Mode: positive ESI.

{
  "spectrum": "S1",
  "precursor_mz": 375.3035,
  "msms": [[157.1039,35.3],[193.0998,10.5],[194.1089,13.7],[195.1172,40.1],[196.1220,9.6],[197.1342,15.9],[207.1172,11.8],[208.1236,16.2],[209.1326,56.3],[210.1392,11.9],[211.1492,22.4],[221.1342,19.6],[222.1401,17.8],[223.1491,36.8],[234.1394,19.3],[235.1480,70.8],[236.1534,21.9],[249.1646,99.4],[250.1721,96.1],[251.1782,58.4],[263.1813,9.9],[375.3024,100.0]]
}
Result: Tentative formulas, best first: C28H39+ (69% of fragment height); C20H43N2O2S+ (80% of fragment height). If C28H39+: assigned ions: 263.1813 C20H23+, 249.1646 C19H21+, 235.1480 C18H19+, 223.1491 C17H19+, 221.1342 C17H17+, 211.1492 C16H19+, 209.1326 C16H17+, 207.1172 C16H15+, 197.1342 C15H17+, 195.1172 C15H15+. Observed at 476 s.

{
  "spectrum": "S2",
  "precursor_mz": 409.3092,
  "msms": [[119.0910,42.0],[143.0894,39.7],[145.1029,60.4,"C11H13+"],[155.0891,33.6],[169.1027,50.5,"C13H13+"],[171.1205,36.1],[173.0978,100.0,"C12H13O+"],[183.1168,60.7,"C14H15+"],[191.1071,95.9,"C12H15O2+"],[195.1182,51.5,"C15H15+"],[197.1345,57.5,"C15H17+"],[198.1386,35.3],[207.1176,36.6,"C16H15+"],[211.1496,45.3,"C16H19+"],[223.1523,48.6],[237.1636,60.1,"C18H21+"],[238.1746,32.6,"C18H22+•"],[239.1820,31.0,"C18H23+"],[265.1598,33.5,"C19H21O+"],[267.1763,38.6,"C19H23O+"],[363.3036,52.7],[391.2989,38.1,"C28H39O+"]]
}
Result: Best ion formula, uncertain: C28H41O2+. A better scan would help confirm this. Observed at 478 s.

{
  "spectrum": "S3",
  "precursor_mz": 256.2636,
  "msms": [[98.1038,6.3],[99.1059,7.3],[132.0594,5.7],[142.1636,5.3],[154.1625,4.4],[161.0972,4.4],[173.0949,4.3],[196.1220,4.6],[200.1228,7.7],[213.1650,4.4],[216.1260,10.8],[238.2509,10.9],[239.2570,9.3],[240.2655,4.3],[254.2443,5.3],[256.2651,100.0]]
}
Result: Best ion formula, uncertain: C16H34NO+. A better scan would help confirm this. Observed at 479 s.

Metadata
Organism: Trachymyrmex septentrionalis
Instrument: impact
Sample: treatment: Trichoderma sp. JKS1879; extract: dichloromethane-methanol 2:1
Title: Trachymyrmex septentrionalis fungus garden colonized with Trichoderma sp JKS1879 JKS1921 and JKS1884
Keywords: Fungus garden, Trichoderma
